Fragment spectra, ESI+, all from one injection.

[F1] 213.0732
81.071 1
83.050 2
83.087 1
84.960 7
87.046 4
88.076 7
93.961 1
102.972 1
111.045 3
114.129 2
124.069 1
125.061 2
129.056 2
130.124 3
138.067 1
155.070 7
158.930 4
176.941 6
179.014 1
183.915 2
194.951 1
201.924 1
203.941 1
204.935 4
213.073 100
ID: Best ion formula, uncertain: C8H14NaO5+. A better scan would help confirm this. Elutes at 1.4 min.

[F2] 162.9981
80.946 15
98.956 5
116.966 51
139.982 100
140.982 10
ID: Reads as inorganic or metal-containing ion. Estimated probability 0.80. Elutes at 1.4 min.

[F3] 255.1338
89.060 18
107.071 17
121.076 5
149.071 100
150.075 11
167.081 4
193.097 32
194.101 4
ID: Tentatively Cc1ccc(NC(=O)OCCOCCO)cc1N or a related isomer (C12H18N2O4, [M+H]+). Class: Benzene and substituted derivatives. Estimated probability 0.51. Elutes at 1.4 min.
Peak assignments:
  89.060 C4H9O2+
  107.071 C4H11O3+
  121.076 C7H9N2+
  149.071 C8H9N2O+
  167.081 C8H11N2O2+ (C4H8O2 lost)
  193.097 C10H13N2O2+ (C2H6O2 lost)
Ranked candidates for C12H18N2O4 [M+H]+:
  39% Cc1ccc(NC(=O)OCCOCCO)cc1N
  21% Cc1ccc(N)cc1NC(=O)OCCOCCO
  15% Cc1c(N)cccc1NC(=O)OCCOCCO
  25% not listed

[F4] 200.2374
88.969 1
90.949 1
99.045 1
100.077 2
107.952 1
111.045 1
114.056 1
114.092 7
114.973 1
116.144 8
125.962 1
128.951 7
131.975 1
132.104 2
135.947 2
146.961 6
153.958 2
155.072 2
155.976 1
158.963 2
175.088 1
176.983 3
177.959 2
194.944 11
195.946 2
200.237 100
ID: Best ion formula, uncertain: C13H30N+. A better scan would help confirm this. Elutes at 1.5 min.

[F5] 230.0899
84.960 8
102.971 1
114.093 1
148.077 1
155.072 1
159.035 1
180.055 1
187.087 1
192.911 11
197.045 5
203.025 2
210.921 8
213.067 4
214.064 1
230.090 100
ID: Ion formula C10H13N3NaO2+; adduct and structure open. Another ion of the same compound would help confirm this. Elutes at 1.5 min.

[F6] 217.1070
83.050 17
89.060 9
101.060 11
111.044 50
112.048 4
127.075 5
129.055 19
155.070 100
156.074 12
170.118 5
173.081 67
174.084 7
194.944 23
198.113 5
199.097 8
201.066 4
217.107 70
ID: Tentatively Lactone G (AA-DEG), O=C1CCCCC(=O)OCCOCCO1 or a related isomer (C10H16O5, [M+H]+). Estimated probability 0.58. Elutes at 1.5 min.
Peak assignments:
  83.050 C5H7O+
  89.060 C4H9O2+
  101.060 C5H9O2+
  111.044 C6H7O2+
  127.075 C7H11O2+ (C3H6O3 lost)
  129.055 C6H9O3+ (C4H8O2 lost)
  199.097 C10H15O4+ (H2O lost)
  217.107 C10H17O5+ (precursor)
Ranked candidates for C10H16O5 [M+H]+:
  45% Lactone G (AA-DEG), O=C1CCCCC(=O)OCCOCCO1
  55% not listed

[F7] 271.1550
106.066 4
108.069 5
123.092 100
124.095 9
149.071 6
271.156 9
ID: Best ion formula, uncertain: C15H19N4O+. Estimated probability 0.54. Elutes at 1.5 min.
Peak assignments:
  106.066 C7H8N+
  123.092 C7H11N2+
  149.071 C8H9N2O+
  271.156 C15H19N4O+ (precursor)
Ranked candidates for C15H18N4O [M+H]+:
  23% 1,3-bis(5-amino-2-methylphenyl)urea, Cc1ccc(N)cc1NC(=O)Nc1cc(N)ccc1C
  7% 1,3-bis(3-amino-4-methylphenyl)urea, Cc1ccc(NC(=O)Nc2ccc(C)c(N)c2)cc1N
  70% not listed

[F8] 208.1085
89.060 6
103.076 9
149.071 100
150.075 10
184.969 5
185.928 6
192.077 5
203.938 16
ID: Ion C10H14N3O2+, likely [M+H]+ of C10H13N3O2; structure open. Estimated probability 0.73. Elutes at 1.6 min.
Peak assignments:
  103.076 C5H11O2+
  149.071 C8H9N2O+ (C2H5NO lost)
  192.077 C9H10N3O2+ (CH4 lost)

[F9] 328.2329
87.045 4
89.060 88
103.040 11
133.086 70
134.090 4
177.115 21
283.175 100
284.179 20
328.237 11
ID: Best ion formula, uncertain: C14H34NO7+. Class: Organooxygen compounds. Estimated probability 0.90. Elutes at 1.6 min.
Peak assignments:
  87.045 C4H7O2+
  89.060 C4H9O2+
  103.040 C4H7O3+
  283.175 C12H27O7+ (C2H7N lost)
  328.237 C14H34NO7+ (precursor)

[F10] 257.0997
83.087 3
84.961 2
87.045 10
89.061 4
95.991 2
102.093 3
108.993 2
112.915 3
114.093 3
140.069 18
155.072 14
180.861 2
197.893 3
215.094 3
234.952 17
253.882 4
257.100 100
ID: Best ion formula, uncertain: C10H18NaO6+. Another ion of the same compound would help confirm this. Elutes at 1.6 min.

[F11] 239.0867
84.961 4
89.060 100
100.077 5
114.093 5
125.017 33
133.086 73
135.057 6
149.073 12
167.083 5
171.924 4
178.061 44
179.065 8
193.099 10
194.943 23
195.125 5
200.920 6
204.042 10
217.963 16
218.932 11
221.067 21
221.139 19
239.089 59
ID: Tentatively Lactone G (AA-DEG), O=C1CCCCC(=O)OCCOCCO1 (C10H16O5, [M+Na]+). Another ion of the same compound would help confirm this. Estimated probability 0.68. Elutes at 1.6 min.
Peak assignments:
  89.060 C4H9O2+
  239.089 C10H16NaO5+ (precursor)

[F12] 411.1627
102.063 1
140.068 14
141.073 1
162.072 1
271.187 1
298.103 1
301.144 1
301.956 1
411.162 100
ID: Ion formula C18H28NaO9+; adduct and structure open. Another ion of the same compound would help confirm this. Elutes at 1.6 min.

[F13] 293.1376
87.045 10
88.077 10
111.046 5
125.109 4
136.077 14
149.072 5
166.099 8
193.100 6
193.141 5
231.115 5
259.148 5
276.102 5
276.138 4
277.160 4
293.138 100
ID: Best ion formula, uncertain: C15H18N4NaO+. Another ion of the same compound would help confirm this. Estimated probability 0.75. Elutes at 1.7 min.
Peak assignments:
  88.077 C4H10NO+
  125.109 C7H13N2+
  136.077 C8H10NO+
  149.072 C8H9N2O+
  166.099 C8H12N3O+
  293.138 C15H18N4NaO+ (precursor)

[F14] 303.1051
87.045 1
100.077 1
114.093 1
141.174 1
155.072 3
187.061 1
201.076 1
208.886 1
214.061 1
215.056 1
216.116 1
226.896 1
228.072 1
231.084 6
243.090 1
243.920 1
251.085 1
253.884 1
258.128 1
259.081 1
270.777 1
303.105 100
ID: Ion C11H20NaO8+, likely [M+Na]+ of C11H20O8; structure open. A better scan would help confirm this. Estimated probability 0.80. Elutes at 1.7 min.
Peak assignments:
  87.045 C4H7O2+
  187.061 C8H11O5+
  243.090 C11H15O6+ (H5NaO2 lost)
  303.105 C11H20NaO8+ (precursor)

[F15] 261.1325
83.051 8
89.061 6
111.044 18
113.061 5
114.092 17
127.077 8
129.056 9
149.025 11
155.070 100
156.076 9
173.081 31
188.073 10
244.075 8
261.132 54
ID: Likely magnesium adduct ion: MgC12H19N3O2+. Estimated probability 0.65. Elutes at 1.7 min.

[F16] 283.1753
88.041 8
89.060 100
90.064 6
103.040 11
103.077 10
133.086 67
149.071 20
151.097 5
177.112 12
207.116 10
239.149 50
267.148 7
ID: Ion C12H27O7+, likely [M+H]+ of C12H26O7; structure open. Estimated probability 0.73. Elutes at 1.7 min.
Peak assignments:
  89.060 C4H9O2+
  103.040 C4H7O3+
  103.077 C5H11O2+
  151.097 C6H15O4+
  177.112 C8H17O4+
  239.149 C10H23O6+ (C2H4O lost)
  267.148 C11H23O7+ (CH4 lost)
Ranked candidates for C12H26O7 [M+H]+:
  38% Hexaethylene glycol, OCCOCCOCCOCCOCCOCCO
  62% not listed

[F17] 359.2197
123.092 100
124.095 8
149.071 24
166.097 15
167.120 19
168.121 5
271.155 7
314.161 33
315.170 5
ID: Best ion formula, uncertain: C18H27N6O2+. Estimated probability 0.65. Elutes at 1.7 min.
Peak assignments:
  123.092 C7H11N2+
  149.071 C8H9N2O+
  166.097 C8H12N3O+
  167.120 C9H15N2O+
  271.155 C15H19N4O+ (C3H8N2O lost)
  314.161 C16H20N5O2+ (C2H7N lost)

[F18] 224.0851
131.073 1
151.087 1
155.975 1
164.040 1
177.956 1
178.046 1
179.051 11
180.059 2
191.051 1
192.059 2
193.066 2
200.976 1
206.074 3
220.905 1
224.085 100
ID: Likely calcium adduct ion: CaC8H21O2Cl+. Estimated probability 0.52. Elutes at 1.7 min.

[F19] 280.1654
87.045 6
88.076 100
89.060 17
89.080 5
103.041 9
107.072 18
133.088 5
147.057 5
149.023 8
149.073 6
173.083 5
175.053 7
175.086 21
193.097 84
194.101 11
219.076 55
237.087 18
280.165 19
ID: Best ion formula, uncertain: C14H22N3O3+. Estimated probability 0.52. Elutes at 1.7 min.
Peak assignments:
  87.045 C4H7O2+
  88.076 C4H10NO+
  103.041 C4H7O3+
  107.072 C4H11O3+
  147.057 C8H7N2O+
  149.023 C8H5O3+
  149.073 C8H9N2O+
  175.086 C10H11N2O+
  193.097 C10H13N2O2+ (C4H9NO lost)
  280.165 C14H22N3O3+ (precursor)

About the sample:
Species: Homo sapiens
Instrument: Q Exactive
Study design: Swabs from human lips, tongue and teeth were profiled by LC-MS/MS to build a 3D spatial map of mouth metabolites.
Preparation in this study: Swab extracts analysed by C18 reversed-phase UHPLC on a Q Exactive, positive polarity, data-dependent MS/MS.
Material: mouth swab
Method: C18 RP-UHPLC, Q Exactive, positive mode
Title: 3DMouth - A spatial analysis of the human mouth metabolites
